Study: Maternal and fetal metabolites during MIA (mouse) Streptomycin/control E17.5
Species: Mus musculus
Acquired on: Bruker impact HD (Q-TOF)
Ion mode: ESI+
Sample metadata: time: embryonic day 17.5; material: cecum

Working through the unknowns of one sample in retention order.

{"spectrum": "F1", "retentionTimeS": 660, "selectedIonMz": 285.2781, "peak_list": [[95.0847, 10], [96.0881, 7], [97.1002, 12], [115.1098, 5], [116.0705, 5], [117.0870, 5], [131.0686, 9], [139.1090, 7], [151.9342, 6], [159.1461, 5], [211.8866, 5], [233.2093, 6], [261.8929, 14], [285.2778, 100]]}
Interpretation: Best ion formula, uncertain: C18H37O2+. This scan alone may not settle the call.

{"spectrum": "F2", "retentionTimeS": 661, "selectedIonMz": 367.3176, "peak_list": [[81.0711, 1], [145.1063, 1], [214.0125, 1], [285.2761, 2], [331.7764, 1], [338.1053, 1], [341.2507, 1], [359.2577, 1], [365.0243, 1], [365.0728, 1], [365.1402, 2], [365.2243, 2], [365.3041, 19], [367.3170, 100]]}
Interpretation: Best ion formula, uncertain: C21H44NaO3+. This ion alone may not settle the call.

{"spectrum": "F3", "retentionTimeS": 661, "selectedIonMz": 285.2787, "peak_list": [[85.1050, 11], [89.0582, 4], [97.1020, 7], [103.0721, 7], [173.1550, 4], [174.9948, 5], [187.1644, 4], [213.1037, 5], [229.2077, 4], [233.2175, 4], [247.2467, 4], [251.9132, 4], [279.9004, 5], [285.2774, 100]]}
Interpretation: C18H37O2+; most likely C18H36O2 as [M+H]+. No structure assigned.

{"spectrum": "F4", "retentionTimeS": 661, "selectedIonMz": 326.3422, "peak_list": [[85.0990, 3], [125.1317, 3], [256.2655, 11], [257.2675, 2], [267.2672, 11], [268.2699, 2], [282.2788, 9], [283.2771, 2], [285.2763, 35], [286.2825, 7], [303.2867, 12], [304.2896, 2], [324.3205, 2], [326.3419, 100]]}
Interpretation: Ion formula C21H44NO+; adduct and structure open. This scan alone may not settle the call.

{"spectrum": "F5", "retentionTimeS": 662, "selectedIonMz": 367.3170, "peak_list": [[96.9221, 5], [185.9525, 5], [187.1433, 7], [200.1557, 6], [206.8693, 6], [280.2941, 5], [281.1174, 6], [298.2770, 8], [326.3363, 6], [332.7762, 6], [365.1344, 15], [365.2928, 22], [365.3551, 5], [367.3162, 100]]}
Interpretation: No annotation.

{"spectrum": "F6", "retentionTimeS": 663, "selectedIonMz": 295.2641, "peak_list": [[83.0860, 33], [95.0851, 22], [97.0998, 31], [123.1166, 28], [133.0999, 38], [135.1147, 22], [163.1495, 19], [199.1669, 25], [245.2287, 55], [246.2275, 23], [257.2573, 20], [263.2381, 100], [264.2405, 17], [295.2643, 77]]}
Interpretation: Ion formula C19H35O2+; adduct and structure open. This scan alone may not settle the call.

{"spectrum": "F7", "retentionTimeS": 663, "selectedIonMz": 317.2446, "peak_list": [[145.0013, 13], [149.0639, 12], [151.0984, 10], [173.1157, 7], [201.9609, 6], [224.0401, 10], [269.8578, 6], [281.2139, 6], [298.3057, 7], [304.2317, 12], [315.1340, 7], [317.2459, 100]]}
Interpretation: Best ion formula, uncertain: C19H34NaO2+. This ion alone may not settle the call.

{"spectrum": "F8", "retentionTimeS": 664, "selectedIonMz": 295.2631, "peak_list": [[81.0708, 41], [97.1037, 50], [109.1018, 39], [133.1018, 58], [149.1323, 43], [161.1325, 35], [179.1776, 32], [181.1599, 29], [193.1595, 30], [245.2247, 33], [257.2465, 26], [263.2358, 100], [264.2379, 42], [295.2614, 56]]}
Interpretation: By mass alone: 149.1323 C11H17+, 109.1018 C8H13+.

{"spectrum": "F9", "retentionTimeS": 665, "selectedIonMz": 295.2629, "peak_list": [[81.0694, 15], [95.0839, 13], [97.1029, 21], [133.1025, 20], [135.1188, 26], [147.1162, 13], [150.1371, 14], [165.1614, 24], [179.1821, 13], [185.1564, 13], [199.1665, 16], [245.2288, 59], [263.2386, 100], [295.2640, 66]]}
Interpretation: Ion formula C19H35O2+; adduct and structure open.

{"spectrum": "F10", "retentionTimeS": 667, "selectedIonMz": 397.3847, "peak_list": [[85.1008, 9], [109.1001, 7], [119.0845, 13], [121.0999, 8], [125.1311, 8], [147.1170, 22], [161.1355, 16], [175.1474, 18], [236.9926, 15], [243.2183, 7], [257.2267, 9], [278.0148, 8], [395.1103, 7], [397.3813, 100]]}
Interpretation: By mass alone: 147.1170 C11H15+, 85.1008 C6H13+.

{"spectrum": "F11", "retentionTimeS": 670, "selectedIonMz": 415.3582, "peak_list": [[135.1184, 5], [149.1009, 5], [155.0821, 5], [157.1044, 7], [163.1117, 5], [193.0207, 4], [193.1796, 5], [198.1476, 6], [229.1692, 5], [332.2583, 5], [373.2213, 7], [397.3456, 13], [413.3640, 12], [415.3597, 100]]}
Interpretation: Best ion formula, uncertain: C28H47O2+. This scan alone may not settle the call.

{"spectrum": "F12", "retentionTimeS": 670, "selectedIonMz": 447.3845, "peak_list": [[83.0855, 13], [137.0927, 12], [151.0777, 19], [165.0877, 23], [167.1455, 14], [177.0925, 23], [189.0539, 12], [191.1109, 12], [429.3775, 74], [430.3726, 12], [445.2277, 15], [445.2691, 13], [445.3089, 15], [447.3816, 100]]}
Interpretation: Best ion formula, uncertain: C29H51O3+.

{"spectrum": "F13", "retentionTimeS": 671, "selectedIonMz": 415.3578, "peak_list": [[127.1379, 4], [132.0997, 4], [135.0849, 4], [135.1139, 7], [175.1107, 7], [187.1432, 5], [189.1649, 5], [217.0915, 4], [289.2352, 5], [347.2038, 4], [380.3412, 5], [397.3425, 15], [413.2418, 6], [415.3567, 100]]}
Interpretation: Best ion formula, uncertain: C28H47O2+. This scan alone may not settle the call.

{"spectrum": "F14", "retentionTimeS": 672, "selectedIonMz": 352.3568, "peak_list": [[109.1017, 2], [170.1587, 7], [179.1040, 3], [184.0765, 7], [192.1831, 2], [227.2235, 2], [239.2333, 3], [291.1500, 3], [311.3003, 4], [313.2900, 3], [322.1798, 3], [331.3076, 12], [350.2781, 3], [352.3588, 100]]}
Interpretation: By mass alone: 109.1017 C8H13+.

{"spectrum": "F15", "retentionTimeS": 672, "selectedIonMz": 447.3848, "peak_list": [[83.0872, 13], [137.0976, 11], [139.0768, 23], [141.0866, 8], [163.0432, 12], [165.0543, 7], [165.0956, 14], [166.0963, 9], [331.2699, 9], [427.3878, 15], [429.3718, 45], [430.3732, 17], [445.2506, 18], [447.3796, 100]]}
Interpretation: No confident match or formula.

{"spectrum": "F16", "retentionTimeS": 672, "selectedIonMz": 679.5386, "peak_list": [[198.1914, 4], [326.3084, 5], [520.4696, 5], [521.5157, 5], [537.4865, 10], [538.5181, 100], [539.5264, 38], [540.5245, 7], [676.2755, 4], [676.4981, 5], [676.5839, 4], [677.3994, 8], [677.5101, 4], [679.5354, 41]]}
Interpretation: Probably PE-Cer 34:0;O3, C36H75N2O7P, as [M+H]+. (p = 0.75).
Peak assignments: 679.5354: C36H76N2O7P+ precursor; 538.5181: C34H68NO3+; 537.4865: C34H65O4+

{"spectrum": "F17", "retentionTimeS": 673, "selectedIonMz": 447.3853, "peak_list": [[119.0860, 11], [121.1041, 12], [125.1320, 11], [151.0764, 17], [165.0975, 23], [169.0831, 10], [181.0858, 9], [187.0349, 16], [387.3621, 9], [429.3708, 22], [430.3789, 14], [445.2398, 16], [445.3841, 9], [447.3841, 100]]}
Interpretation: By mass alone: 125.1320 C9H17+, 119.0860 C9H11+.

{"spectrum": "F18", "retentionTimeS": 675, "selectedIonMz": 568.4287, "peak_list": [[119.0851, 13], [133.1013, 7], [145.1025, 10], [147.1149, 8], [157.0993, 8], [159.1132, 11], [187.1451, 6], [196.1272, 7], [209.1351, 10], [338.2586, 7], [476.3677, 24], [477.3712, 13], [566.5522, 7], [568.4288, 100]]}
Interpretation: By mass alone: 159.1132 C7H15N2O2+, 133.1013 C10H13+, 119.0851 C9H11+.

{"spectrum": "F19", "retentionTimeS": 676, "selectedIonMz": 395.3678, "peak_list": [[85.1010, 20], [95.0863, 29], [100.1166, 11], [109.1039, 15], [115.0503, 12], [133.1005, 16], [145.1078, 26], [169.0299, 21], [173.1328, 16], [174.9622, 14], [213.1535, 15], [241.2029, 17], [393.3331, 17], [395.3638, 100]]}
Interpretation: By mass alone: 173.1328 C13H17+, 145.1078 C5H13N4O+, 115.0503 C4H7N2O2+, 85.1010 C6H13+.

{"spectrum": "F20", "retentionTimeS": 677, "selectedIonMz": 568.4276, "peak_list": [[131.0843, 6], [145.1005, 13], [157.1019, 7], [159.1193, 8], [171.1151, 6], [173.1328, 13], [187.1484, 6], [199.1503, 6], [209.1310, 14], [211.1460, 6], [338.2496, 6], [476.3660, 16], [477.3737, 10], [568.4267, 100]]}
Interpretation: By mass alone: 173.1328 C13H17+.

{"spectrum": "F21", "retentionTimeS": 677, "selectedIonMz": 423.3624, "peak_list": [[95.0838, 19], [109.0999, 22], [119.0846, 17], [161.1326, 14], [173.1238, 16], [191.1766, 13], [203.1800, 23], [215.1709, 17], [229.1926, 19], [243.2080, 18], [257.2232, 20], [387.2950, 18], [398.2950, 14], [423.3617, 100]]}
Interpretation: Best ion formula, uncertain: C30H47O+. This scan alone may not settle the call. Much of the strong signal is not assigned to this ion.

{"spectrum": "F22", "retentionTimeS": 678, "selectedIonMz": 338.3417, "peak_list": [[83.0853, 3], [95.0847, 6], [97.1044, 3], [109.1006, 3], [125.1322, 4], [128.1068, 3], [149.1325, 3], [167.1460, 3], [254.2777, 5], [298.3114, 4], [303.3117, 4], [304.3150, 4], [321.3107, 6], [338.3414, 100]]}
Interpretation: Best ion formula, uncertain: C22H44NO+.

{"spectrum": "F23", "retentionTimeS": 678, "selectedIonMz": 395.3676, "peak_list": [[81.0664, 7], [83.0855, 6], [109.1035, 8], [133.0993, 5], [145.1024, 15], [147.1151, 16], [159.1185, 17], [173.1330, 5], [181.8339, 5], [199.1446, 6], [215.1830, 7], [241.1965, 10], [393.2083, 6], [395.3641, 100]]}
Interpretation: By mass alone: 173.1330 C13H17+, 83.0855 C6H11+.

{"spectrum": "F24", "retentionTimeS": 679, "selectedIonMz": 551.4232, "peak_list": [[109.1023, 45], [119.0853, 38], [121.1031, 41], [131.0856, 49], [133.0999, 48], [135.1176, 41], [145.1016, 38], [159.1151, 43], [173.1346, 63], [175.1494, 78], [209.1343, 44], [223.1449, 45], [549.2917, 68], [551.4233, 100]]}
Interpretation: Best ion formula, uncertain: C40H55O+.

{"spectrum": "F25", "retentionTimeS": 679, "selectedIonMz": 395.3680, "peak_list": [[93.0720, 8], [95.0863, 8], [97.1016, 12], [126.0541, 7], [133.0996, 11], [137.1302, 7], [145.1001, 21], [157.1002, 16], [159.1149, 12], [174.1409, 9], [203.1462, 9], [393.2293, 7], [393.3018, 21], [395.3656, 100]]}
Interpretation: Best ion formula, uncertain: C29H47+. This scan alone may not settle the call.

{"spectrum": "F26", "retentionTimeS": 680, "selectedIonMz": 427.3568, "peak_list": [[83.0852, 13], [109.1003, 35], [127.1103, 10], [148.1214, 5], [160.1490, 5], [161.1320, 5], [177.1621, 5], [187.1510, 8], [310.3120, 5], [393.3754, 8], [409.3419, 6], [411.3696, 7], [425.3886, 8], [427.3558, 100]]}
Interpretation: Best ion formula, uncertain: C29H47O2+.

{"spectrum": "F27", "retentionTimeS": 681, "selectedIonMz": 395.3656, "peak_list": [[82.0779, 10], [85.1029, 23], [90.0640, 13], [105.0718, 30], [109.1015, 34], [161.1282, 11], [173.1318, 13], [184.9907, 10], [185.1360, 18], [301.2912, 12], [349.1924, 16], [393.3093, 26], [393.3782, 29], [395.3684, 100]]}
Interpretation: Best ion formula, uncertain: C29H47+. This scan alone may not settle the call.

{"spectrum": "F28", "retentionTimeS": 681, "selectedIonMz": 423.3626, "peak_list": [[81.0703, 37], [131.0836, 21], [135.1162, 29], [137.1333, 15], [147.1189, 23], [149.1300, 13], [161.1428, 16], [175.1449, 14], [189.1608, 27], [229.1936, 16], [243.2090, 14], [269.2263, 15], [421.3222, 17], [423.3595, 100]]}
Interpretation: By mass alone: 81.0703 C6H9+.

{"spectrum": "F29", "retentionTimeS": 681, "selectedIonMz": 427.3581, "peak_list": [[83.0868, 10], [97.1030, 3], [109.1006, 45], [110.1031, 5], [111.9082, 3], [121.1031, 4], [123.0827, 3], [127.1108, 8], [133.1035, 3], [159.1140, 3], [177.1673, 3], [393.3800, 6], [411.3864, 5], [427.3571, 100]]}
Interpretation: Ion formula C29H47O2+; adduct and structure open. This scan alone may not settle the call. (p = 0.93).
Peak assignments: 427.3571: C29H47O2+ precursor; 127.1108: C8H15O+; 109.1006: C8H13+
Structure candidates for C29H46O2 [M+H]+, most likely first: CC(C)C(=O)CCC(C)C1CCC2(C)C3=C(CCC12C)C1(C)CCC(=O)C(C)C1CC3, p=8%; CCC(C)=C(C)CCC(C)C1CCC2C3C(=O)C=C4CC(O)CCC4(C)C3CCC12C, p=7%; CC(CC1CCCCC1)C1CCC2C3CCC45CC(CCC4(C)C3CCC12C)OC5=O, p=5%; something else, p=80%
